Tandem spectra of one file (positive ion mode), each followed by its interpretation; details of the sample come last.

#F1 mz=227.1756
(80.948 63)
(83.086 90) C6H11+ (C6H12N2O2 lost)
(90.977 618)
(93.070 43) C7H9+ (C5H14N2O2 lost)
(100.112 999) C6H14N+ (C6H9NO2 lost)
(121.101 52) C9H13+ (C3H10N2O2 lost)
(128.951 56)
(147.064 51)
(163.941 237)
(181.951 103)
(185.927 46)
(208.944 51)
(209.165 233) C12H21N2O+ (H2O lost)
(227.175 430) C12H23N2O2+ (precursor)
-> Tentative composition C12H23N2O2+. Observed at 0.1 min.
Ranked candidates for C12H22N2O2 [M+H]+: 1,8-diazacyclotetradecane-2,7-dione, O=C1CCCCC(=O)NCCCCCCN1, p=24% | not listed, p=76%

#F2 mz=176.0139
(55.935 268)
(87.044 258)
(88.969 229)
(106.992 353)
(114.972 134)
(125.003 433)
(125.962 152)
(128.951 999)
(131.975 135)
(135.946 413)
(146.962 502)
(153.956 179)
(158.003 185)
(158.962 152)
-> Reads as inorganic or metal-containing ion. Observed at 0.2 min.

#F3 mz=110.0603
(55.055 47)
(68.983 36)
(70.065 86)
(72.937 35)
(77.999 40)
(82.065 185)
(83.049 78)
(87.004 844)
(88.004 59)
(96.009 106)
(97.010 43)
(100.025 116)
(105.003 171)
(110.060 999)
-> Tentative composition C6H8NO+. This scan alone may not settle the call. Much of the strong signal is not assigned to this ion. Observed at 0.1 min.

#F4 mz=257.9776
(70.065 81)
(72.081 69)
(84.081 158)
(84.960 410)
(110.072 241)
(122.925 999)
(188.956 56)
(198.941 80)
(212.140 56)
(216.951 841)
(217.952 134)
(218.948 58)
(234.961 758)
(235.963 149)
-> Reads as inorganic or metal-containing ion. Observed at 0.2 min.

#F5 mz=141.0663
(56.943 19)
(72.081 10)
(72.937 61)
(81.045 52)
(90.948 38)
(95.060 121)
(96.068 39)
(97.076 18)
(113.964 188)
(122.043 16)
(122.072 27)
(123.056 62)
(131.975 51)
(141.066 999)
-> Ion C6H9N2O2+, likely [M+H]+ of C6H8N2O2; structure open. Observed at 0.3 min.

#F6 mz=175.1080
(70.066 367) C4H8N+ (C3H7NO3 lost)
(71.061 190) C3H7N2+ (C4H8O3 lost)
(72.081 999) C4H10N+ (C3H5NO3 lost)
(87.044 452) C4H7O2+ (C3H8N2O lost)
(88.039 280) C3H6NO2+ (C4H9NO lost)
(104.071 185) C4H10NO2+ (C3H5NO lost)
(116.071 229) C5H10NO2+ (C2H5NO lost)
(118.086 792) C5H12NO2+ (C2H3NO lost)
(125.003 178)
(128.071 266) C6H10NO2+ (CH5NO lost)
(129.103 724) C6H13N2O+ (CH2O2 lost)
(130.123 289)
(134.045 229)
(159.077 173) C6H11N2O3+ (CH4 lost)
-> Likely Gly-Val, CC(C)C(NC(=O)CN)C(=O)O or a close isomer (C7H14N2O3, [M+H]+). Class: Carboxylic acids and derivatives. Observed at 0.4 min.
Ranked candidates for C7H14N2O3 [M+H]+: Gly-Val, CC(C)C(NC(=O)CN)C(=O)O, p=83% | not listed, p=17%

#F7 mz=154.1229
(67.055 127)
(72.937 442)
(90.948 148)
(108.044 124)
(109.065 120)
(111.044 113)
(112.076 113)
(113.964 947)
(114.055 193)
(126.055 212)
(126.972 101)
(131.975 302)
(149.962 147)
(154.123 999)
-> Tentative composition C9H16NO+. This scan alone may not settle the call. Much of the strong signal is not assigned to this ion. Observed at 0.1 min.

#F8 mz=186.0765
(70.065 235) C4H8N+ (C4H4O4 lost)
(114.066 391)
(115.050 742)
(116.071 999) C5H10NO2+ (C3H2O2 lost)
(126.055 183) C6H8NO2+ (C2H4O2 lost)
(128.071 333) C6H10NO2+ (C2H2O2 lost)
(138.055 254) C7H8NO2+ (CH4O2 lost)
(140.107 508)
(142.069 164)
(142.087 381) C7H12NO2+ (CO2 lost)
(144.066 201) C6H10NO3+ (C2H2O lost)
(144.077 275)
(170.118 221)
(186.077 216) C8H12NO4+ (precursor)
-> Composition C8H12NO4+; not identified further. This scan alone may not settle the call. Observed at 0.3 min.

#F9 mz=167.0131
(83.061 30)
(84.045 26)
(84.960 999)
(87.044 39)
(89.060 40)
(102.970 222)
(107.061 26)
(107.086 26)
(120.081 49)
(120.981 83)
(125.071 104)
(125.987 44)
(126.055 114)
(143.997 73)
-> Reads as calcium adduct ion (CaC5H7N2O2+). Observed at 0.2 min.

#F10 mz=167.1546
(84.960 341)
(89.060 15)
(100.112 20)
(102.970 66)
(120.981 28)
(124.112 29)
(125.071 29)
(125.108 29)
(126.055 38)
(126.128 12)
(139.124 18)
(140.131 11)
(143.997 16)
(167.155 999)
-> Tentative composition C10H19N2+. This spectrum alone may not be enough to confirm it. Observed at 0.1 min.

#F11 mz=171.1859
(72.081 107) C4H10N+ (C6H13N lost)
(86.097 65) C5H12N+ (C5H11N lost)
(89.940 20)
(100.112 999) C6H14N+ (C4H9N lost)
(101.116 59)
(107.951 35)
(113.108 51) C6H13N2+ (C4H10 lost)
(125.961 30)
(128.144 55) C8H18N+ (C2H5N lost)
(130.967 112)
(142.147 183)
(148.977 147)
(149.941 27)
(171.186 91) C10H23N2+ (precursor)
-> Ion C10H23N2+, likely [M+H]+ of C10H22N2; structure open. Observed at 0.1 min.
Ranked candidates for C10H22N2 [M+H]+: N,N,N',N'-tetraethylethene-1,2-diamine, CCN(C=CN(CC)CC)CC, p=17% | not listed, p=83%

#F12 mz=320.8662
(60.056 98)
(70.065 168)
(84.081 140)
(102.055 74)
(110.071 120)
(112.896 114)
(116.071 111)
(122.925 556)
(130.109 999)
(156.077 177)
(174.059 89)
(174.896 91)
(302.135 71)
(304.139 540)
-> Reads as inorganic or metal-containing ion. This scan alone may not settle the call. Observed at 0.2 min.

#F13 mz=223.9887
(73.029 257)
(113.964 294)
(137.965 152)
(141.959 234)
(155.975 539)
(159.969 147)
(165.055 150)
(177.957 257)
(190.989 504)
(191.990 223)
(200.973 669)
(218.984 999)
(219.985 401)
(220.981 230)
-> Reads as inorganic or metal-containing ion. Observed at 0.2 min.

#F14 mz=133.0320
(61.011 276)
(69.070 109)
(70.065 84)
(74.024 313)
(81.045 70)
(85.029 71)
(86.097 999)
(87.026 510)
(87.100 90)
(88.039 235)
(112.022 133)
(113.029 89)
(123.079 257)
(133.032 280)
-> Neutral losses: CH2O2 to 87.026. Fragments with one fitting formula: 85.029 C4H5O2+, 69.070 C5H9+. Observed at 0.3 min.

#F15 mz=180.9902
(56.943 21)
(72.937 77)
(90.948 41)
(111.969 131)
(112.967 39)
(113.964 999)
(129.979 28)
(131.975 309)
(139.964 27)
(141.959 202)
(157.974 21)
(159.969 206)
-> Reads as inorganic or metal-containing ion. Observed at 0.2 min.

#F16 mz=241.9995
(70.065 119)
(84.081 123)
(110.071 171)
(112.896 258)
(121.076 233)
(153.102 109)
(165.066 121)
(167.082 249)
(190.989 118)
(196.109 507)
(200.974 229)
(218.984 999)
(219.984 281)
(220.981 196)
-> Reads as inorganic or metal-containing ion. This scan alone may not settle the call. Observed at 0.2 min.

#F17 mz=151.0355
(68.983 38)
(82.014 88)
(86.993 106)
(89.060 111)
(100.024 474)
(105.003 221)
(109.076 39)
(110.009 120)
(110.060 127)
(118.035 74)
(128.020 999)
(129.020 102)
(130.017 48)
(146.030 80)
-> Reads as magnesium adduct ion (MgC5H7N2O2+). Observed at 0.1 min.

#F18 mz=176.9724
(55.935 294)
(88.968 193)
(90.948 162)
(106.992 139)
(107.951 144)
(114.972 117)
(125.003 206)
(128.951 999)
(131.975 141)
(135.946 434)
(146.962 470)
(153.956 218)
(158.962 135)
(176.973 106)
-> Reads as inorganic or metal-containing ion. Observed at 0.1 min.

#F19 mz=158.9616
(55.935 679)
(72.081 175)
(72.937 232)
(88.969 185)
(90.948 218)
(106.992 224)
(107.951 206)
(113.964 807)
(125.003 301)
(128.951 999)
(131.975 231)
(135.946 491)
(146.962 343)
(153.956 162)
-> Reads as inorganic or metal-containing ion. Observed at 0.1 min.

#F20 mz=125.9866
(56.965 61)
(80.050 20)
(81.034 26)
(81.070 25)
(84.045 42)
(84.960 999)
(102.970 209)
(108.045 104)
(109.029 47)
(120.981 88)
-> Reads as calcium adduct ion (CaC3H4NO2+). Observed at 0.1 min.

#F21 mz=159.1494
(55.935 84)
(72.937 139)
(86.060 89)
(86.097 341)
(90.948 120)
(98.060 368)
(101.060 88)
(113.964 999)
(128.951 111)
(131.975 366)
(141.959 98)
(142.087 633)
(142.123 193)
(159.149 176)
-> Ion C8H19N2O+, likely [M+H]+ of C8H18N2O; structure open. Much of the strong signal is not assigned to this ion. Observed at 0.3 min.

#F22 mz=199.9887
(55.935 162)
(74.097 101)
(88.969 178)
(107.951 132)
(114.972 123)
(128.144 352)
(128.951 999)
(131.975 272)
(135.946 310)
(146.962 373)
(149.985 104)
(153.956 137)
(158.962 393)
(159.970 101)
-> Reads as inorganic or metal-containing ion. Observed at 0.1 min.

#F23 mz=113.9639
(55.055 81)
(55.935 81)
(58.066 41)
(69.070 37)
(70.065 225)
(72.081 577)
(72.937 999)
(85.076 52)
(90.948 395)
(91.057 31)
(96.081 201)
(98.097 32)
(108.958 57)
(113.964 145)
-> Reads as iron adduct ion (FeC2H4NO+). This scan alone may not settle the call. Observed at 0.1 min.

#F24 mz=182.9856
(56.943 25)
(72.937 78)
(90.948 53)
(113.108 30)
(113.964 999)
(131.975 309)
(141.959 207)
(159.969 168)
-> Reads as inorganic or metal-containing ion. Observed at 0.1 min.

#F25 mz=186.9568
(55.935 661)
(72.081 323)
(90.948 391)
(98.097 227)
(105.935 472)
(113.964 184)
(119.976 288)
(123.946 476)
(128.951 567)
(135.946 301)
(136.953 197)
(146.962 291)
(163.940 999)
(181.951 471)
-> Reads as inorganic or metal-containing ion. Observed at 0.1 min.

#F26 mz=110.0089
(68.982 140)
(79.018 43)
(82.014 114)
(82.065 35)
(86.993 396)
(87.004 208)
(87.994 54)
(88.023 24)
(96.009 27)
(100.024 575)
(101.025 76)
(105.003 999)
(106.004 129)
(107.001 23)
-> Reads as magnesium adduct ion (MgC3H4NO2+). Observed at 0.2 min.

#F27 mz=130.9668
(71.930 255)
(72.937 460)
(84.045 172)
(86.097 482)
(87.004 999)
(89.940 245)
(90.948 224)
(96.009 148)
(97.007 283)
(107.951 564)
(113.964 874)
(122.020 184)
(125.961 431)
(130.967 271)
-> Reads as iron adduct ion (FeC2H5NO2+). Observed at 0.1 min.

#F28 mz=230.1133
(70.065 117) C4H8N+ (C5H8N2O4 lost)
(81.034 354) C5H5O+ (C4H11N3O3 lost)
(86.097 309) C5H12N+ (C4H4N2O4 lost)
(96.044 75) C5H6NO+ (C4H10N2O3 lost)
(140.071 127) C7H10NO2+ (C2H6N2O2 lost)
(152.071 84) C8H10NO2+ (CH6N2O2 lost)
(182.082 127)
(184.109 65) C8H14N3O2+ (CH2O2 lost)
(193.098 111)
(200.104 73) C8H14N3O3+ (CH2O lost)
(204.032 73)
(211.108 162)
(212.092 118)
(230.114 999) C9H16N3O4+ (precursor)
-> Ion C9H16N3O4+, likely [M+H]+ of C9H15N3O4; structure open. Observed at 0.4 min.

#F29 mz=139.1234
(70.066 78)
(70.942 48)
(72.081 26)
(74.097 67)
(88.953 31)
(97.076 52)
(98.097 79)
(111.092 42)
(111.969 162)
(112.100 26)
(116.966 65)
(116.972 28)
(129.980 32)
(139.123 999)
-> Tentative composition C8H15N2+. This spectrum alone may not be enough to confirm it. Observed at 0.0 min.

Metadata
Organism or sample type: Homo sapiens
Acquired on: Q Exactive
Preparation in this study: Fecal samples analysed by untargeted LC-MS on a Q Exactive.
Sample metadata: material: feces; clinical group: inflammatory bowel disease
Project: IBD Stool Samples Metabolomics
